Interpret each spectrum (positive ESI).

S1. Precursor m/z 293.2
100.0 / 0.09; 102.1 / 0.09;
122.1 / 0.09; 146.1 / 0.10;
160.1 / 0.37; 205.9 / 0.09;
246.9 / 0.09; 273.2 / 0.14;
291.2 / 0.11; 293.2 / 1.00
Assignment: [M+H]+ of C14H32N2O4; best candidate, uncertain: Edetol, CC(O)CN(CCN(CC(C)O)CC(C)O)CC(C)O. Retention 7.9 min.

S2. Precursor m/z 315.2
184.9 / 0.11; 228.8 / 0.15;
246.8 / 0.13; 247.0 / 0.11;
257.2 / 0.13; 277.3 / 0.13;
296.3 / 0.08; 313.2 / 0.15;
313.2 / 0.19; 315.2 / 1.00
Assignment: Tentative composition C14H32N2NaO4+. Another ion of the same compound would help confirm this. Retention 7.7 min.

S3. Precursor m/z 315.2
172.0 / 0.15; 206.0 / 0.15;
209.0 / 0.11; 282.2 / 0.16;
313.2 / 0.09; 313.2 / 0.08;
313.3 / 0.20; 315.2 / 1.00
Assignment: Tentative composition C14H32N2NaO4+. Another ion of the same compound would help confirm this. Retention 7.3 min.

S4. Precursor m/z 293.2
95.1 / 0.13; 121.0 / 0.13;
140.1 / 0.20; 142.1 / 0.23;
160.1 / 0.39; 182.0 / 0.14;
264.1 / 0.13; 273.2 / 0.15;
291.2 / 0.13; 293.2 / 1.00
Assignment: Tentative composition C14H33N2O4+. Retention 7.3 min.

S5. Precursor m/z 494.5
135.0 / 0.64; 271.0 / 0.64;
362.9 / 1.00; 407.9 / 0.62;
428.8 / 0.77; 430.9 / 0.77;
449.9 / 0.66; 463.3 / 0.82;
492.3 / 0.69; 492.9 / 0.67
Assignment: Reads as inorganic or metal-containing ion. Retention 8.1 min.

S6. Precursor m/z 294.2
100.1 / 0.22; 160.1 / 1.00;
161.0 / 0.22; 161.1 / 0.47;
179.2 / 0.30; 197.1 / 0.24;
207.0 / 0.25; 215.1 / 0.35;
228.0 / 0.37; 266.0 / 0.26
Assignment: Tentative composition C16H33NNaO2+. Another ion of the same compound would help confirm this. Retention 5.4 min.

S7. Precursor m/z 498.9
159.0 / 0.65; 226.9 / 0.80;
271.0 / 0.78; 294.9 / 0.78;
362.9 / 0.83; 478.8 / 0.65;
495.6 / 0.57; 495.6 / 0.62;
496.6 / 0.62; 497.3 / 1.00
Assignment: Reads as inorganic or metal-containing ion. Retention 8.5 min.

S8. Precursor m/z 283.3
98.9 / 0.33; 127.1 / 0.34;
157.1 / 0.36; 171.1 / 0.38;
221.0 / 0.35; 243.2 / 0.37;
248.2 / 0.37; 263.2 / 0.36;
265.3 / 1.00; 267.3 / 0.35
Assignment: Tentative composition C18H35O2+. Retention 1.5 min.

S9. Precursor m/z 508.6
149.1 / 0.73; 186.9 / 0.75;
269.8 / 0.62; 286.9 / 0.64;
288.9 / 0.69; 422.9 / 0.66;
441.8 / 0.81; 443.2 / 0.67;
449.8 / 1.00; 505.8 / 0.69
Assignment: Reads as inorganic or metal-containing ion. Retention 7.6 min.

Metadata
Source: Homo sapiens
Instrument: maXis
Sample metadata: clinical group: healthy; method: electrospray ionization (positive), C18 reverse phase, maXis Impact; extract: ethanol-water (1:1); material: skin swab
Study: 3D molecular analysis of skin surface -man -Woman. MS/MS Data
